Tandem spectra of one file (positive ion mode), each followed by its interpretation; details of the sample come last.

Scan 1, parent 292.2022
57.0704 / 121 [C4H9+]; 58.0656 / 53 [C3H8N+]; 72.0812 / 54 [C4H10N+]; 79.0301 / 52 [C4H3N2+]; 90.9768 / 76; 97.0650 / 76 [C6H9O+]
125.0712 / 62 [C6H9N2O+]; 126.1279 / 117 [C8H16N+]; 165.0358 / 56; 165.0917 / 58 [C10H13O2+]; 170.0957 / 49; 209.1287 / 193 [C11H17N2O2+]
214.1063 / 51; 218.1292 / 78 [C12H16N3O+]; 242.0263 / 52; 259.1543 / 73; 269.0773 / 50; 292.2025 / 1000 [precursor]
Annotation: Tentative composition C16H26N3O2+. A better scan would help confirm this. Confidence 0.69. Eluted at 3.1 min.

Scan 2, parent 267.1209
59.0278 / 24; 59.0497 / 106 [C3H7O+]; 59.0716 / 26; 87.0442 / 88 [C4H7O2+]; 89.0598 / 137 [C4H9O2+]; 105.0337 / 193 [C7H5O+]
115.1295 / 32; 119.0856 / 78 [C9H11+]; 131.9400 / 32; 133.0861 / 85 [C6H13O3+]; 137.0961 / 40 [C9H13O+]; 147.0805 / 77 [C10H11O+]
163.0756 / 226 [C10H11O2+]; 163.1116 / 36 [C11H15O+]; 165.0912 / 54 [C10H13O2+]; 186.1115 / 38; 186.1205 / 29; 187.1126 / 54
203.9832 / 31; 231.1012 / 35; 231.1383 / 57; 233.1178 / 57; 249.1486 / 63; 264.2781 / 32
267.1206 / 1000 [precursor]
Annotation: Tentative composition C12H20NaO5+. This ion alone may not settle the call. Confidence 0.61. Eluted at 3.1 min.

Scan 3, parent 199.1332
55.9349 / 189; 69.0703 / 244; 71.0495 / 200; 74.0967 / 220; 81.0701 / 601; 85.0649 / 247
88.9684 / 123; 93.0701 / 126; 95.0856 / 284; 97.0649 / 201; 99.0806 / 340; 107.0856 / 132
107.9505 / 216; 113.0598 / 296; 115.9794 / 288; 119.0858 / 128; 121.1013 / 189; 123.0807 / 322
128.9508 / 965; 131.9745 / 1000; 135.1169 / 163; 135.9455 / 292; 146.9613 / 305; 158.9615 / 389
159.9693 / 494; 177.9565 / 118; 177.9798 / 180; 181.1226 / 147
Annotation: C11H19O3+; most likely C11H18O3 as [M+H]+. No structure assigned. Much of the strong signal is not assigned to this ion. Eluted at 3.1 min.

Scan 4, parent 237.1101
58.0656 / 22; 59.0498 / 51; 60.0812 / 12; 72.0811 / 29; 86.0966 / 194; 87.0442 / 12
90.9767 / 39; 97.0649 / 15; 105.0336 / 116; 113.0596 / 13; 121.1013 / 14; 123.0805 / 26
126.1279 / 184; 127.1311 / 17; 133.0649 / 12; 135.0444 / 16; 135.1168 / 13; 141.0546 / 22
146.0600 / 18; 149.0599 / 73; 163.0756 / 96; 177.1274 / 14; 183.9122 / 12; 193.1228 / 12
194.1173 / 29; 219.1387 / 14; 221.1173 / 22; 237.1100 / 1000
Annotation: Fragments with one fitting formula: 141.0546 C7H9O3+, 135.1168 C10H15+, 123.0805 C8H11O+, 121.1013 C9H13+, 113.0596 C6H9O2+, 97.0649 C6H9O+, 87.0442 C4H7O2+, 86.0966 C5H12N+, 72.0811 C4H10N+, 60.0812 C3H10N+, 58.0656 C3H8N+. Eluted at 3.1 min.

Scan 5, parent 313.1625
105.0336 / 48 [C7H5O+]; 149.0599 / 461 [C9H9O2+]; 313.1624 / 1000 [precursor]
Annotation: C14H26NaO6+; most likely C14H26O6 as [M+Na]+. No structure assigned. This ion alone may not settle the call. Confidence 0.82. Eluted at 3.1 min.

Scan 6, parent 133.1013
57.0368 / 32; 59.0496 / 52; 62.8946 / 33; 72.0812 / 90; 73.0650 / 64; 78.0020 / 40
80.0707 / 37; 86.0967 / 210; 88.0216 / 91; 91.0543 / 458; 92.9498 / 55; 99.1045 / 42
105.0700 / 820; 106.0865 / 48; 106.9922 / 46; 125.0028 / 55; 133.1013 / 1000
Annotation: Precursor loses C2H4 to 105.0700, C3H6 to 91.0543. Fragments with one fitting formula: 105.0700 C8H9+, 91.0543 C7H7+. Eluted at 3.2 min.

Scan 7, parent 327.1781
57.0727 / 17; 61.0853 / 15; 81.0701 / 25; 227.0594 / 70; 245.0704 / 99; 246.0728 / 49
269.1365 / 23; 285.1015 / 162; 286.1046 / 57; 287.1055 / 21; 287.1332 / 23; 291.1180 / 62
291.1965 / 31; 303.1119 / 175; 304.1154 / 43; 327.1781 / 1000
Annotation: Tentative composition C15H28NaO6+. This ion alone may not settle the call. Eluted at 3.2 min.

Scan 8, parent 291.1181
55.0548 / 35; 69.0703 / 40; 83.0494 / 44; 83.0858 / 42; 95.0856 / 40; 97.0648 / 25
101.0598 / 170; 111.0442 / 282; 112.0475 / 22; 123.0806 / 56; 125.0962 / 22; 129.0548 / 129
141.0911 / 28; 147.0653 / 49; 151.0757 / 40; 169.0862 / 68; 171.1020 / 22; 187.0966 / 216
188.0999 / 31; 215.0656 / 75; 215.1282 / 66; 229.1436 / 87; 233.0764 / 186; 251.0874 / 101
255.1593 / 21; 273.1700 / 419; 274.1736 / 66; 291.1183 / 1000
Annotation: Fragments with one fitting formula: 151.0757 C9H11O2+, 147.0653 C6H11O4+, 129.0548 C6H9O3+, 125.0962 C8H13O+, 123.0806 C8H11O+, 111.0442 C6H7O2+, 101.0598 C5H9O2+, 97.0648 C6H9O+, 95.0856 C7H11+, 83.0858 C6H11+, 83.0494 C5H7O+, 69.0703 C5H9+, 55.0548 C4H7+. Eluted at 3.2 min.

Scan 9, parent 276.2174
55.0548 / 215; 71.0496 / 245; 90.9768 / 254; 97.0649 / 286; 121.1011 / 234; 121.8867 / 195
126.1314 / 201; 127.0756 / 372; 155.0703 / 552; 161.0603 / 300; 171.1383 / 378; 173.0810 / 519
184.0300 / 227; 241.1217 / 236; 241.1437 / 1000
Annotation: The ion is C14H30NO4+. This ion alone may not settle the call. Much of the strong signal is not assigned to this ion. Eluted at 3.3 min.

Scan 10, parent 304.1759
59.0496 / 59 [C3H7O+]; 69.0703 / 129 [C5H9+]; 71.0496 / 76 [C4H7O+]; 81.0703 / 76 [C6H9+]; 90.9768 / 1000; 95.0856 / 134 [C7H11+]
97.0650 / 193 [C6H9O+]; 99.0442 / 60 [C5H7O2+]; 101.0597 / 80 [C5H9O2+]; 111.0805 / 63 [C7H11O+]; 111.1170 / 61 [C8H15+]; 113.0598 / 499 [C6H9O2+]
119.0857 / 124 [C9H11+]; 123.0806 / 335 [C8H11O+]; 125.0598 / 111 [C7H9O2+]; 137.0963 / 297 [C9H13O+]; 141.0911 / 58 [C8H13O2+]; 151.0756 / 648 [C9H11O2+]
155.1068 / 158 [C9H15O2+]; 169.0864 / 81 [C9H13O3+]; 183.1019 / 166 [C10H15O3+]; 187.0970 / 77 [C9H15O4+]; 201.1121 / 63 [C10H17O4+]; 236.9074 / 67
255.1594 / 76; 269.1744 / 97; 287.1484 / 59 [C14H23O6+]; 287.1860 / 61
Annotation: C14H26NO6+; most likely C14H22O6 as [M+NH4]+. No structure assigned. Confidence 0.81. Eluted at 3.4 min.

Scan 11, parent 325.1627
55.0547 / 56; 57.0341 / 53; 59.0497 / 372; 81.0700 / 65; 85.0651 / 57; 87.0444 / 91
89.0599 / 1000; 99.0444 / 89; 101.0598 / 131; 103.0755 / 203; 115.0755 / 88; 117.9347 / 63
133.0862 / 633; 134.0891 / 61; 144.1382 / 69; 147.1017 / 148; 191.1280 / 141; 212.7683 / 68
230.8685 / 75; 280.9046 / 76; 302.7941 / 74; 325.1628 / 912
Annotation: Fragments with one fitting formula: 147.1017 C7H15O3+, 144.1382 C8H18NO+, 133.0862 C6H13O3+, 115.0755 C6H11O2+, 103.0755 C5H11O2+, 101.0598 C5H9O2+, 99.0444 C5H7O2+, 89.0599 C4H9O2+, 87.0444 C4H7O2+, 85.0651 C5H9O+, 81.0700 C6H9+, 59.0497 C3H7O+, 55.0547 C4H7+. Candidate ion formulas, none certain: C15H26NaO6+ (score 0.13, explains 75%). Eluted at 3.4 min.

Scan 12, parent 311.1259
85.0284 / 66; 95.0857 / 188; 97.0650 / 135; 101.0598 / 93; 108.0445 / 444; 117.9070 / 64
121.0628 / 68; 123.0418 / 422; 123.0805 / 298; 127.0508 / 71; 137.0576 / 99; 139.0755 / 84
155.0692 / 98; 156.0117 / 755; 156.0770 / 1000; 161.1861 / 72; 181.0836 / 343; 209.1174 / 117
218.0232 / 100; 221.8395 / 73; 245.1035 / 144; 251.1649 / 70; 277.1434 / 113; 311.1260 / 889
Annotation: The ion is C14H24KO5+. This ion alone may not settle the call. Eluted at 3.4 min.

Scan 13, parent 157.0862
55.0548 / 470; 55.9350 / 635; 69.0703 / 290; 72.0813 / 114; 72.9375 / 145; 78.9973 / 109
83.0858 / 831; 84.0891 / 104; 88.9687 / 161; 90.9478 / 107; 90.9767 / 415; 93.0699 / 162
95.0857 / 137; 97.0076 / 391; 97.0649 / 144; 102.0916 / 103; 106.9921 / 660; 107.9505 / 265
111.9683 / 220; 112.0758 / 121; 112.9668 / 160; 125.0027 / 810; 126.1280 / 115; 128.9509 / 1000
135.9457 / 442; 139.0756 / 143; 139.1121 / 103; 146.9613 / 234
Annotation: The ion is C8H13O3+. A better scan would help confirm this. Much of the strong signal is not assigned to this ion. Eluted at 3.5 min.

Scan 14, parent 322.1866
55.0548 / 34; 57.0340 / 21; 67.0547 / 40; 69.0340 / 28; 81.0701 / 33; 83.0857 / 49 [C6H11+]
87.0442 / 24; 97.0650 / 30; 97.1013 / 232 [C7H13+]; 107.0857 / 62 [C8H11+]; 111.0806 / 24; 115.0389 / 23
125.0963 / 318 [C8H13O+]; 126.0998 / 25; 127.1119 / 22; 135.0803 / 28; 153.0912 / 36; 157.0498 / 32
171.1018 / 116 [C9H15O3+]; 189.1124 / 231 [C9H17O4+]; 193.1224 / 56 [C12H17O2+]; 211.1336 / 61 [C12H19O3+]; 229.1438 / 669 [C12H21O4+]; 230.1472 / 79
287.1857 / 1000; 288.1891 / 186
Annotation: C14H28NO7+; most likely C14H24O7 as [M+NH4]+. No structure assigned. A better scan would help confirm this. Confidence 0.86. Eluted at 3.5 min.

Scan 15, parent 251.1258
58.0657 / 20; 59.0497 / 23 [C3H7O+]; 72.0368 / 19; 73.0287 / 27 [C3H5O2+]; 89.0600 / 23 [C4H9O2+]; 100.1123 / 18
101.0598 / 30 [C5H9O2+]; 111.0440 / 22 [C6H7O2+]; 137.0571 / 27 [C6H10NaO2+]; 247.0888 / 23; 251.1256 / 1000 [precursor]
Annotation: Tentative composition C12H20NaO4+. A better scan would help confirm this. Confidence 0.75. Eluted at 3.5 min.

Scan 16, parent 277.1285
69.0702 / 70 [C5H9+]; 81.0701 / 103 [C6H9+]; 83.0857 / 36; 93.0701 / 40; 95.0856 / 37; 97.0649 / 44 [C6H9O+]
97.1013 / 39; 105.0184 / 50 [C3H5O4+]; 107.0856 / 28; 111.0805 / 29; 111.1171 / 30; 115.0392 / 42 [C5H7O3+]
121.1013 / 194 [C9H13+]; 129.0183 / 89 [C5H5O4+]; 133.0497 / 135 [C5H9O4+]; 139.1119 / 336 [C9H15O+]; 149.0236 / 26; 149.0962 / 34
157.0497 / 903 [C7H9O4+]; 157.0862 / 64 [C8H13O3+]; 158.0530 / 80; 175.0967 / 94 [C8H15O4+]; 185.1175 / 142 [C10H17O3+]; 203.0916 / 27
203.1279 / 292 [C10H19O4+]; 207.1381 / 36; 243.1593 / 1000; 244.1627 / 55
Annotation: The ion is C12H21O7+. Confidence 1.00. Eluted at 3.5 min.

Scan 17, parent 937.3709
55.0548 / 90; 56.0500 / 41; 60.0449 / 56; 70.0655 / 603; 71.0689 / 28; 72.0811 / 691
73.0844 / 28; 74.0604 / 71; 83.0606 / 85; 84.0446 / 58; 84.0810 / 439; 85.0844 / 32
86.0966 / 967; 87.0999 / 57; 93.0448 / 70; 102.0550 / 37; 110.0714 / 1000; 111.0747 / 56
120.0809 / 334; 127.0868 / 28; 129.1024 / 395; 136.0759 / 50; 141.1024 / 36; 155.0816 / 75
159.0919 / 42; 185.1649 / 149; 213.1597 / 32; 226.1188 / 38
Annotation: Fragments with one fitting formula: 155.0816 C7H11N2O2+, 136.0759 C8H10NO+, 129.1024 C6H13N2O+, 120.0809 C8H10N+, 110.0714 C5H8N3+, 93.0448 C5H5N2+, 86.0966 C5H12N+, 84.0810 C5H10N+, 84.0446 C4H6NO+, 83.0606 C4H7N2+, 74.0604 C3H8NO+, 72.0811 C4H10N+, 70.0655 C4H8N+, 60.0449 C2H6NO+. Eluted at 3.6 min.

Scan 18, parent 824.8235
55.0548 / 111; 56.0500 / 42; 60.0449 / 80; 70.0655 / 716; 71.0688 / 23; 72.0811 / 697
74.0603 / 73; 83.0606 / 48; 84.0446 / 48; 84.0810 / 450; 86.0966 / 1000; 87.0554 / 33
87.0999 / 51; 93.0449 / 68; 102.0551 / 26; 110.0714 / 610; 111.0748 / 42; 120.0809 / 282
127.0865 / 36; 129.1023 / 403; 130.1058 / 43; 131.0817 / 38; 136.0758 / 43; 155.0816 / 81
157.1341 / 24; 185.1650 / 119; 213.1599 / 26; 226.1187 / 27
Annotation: Fragments with one fitting formula: 155.0816 C7H11N2O2+, 129.1023 C6H13N2O+, 120.0809 C8H10N+, 110.0714 C5H8N3+, 93.0449 C5H5N2+, 86.0966 C5H12N+, 84.0810 C5H10N+, 74.0603 C3H8NO+, 72.0811 C4H10N+, 70.0655 C4H8N+, 60.0449 C2H6NO+. Eluted at 3.6 min.

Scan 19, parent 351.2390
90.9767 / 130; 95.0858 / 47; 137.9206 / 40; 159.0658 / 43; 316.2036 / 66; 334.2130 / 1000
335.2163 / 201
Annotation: Precursor loses NH3 to 334.2130. Candidate ion formulas, none certain: C18H31N4O3+ (score 0.80, explains 45%). If right, neutral C18H30N4O3, [M+H]+. Assuming C18H31N4O3+: fragments: 334.2130 C18H28N3O3+, 159.0658 C8H7N4+, 95.0858 C7H11+. Eluted at 3.7 min.

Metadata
Organism: Mus musculus
Instrument: Q Exactive
Run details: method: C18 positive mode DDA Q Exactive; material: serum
Title: Maternal Infant Mouse Antibiotics
Accession: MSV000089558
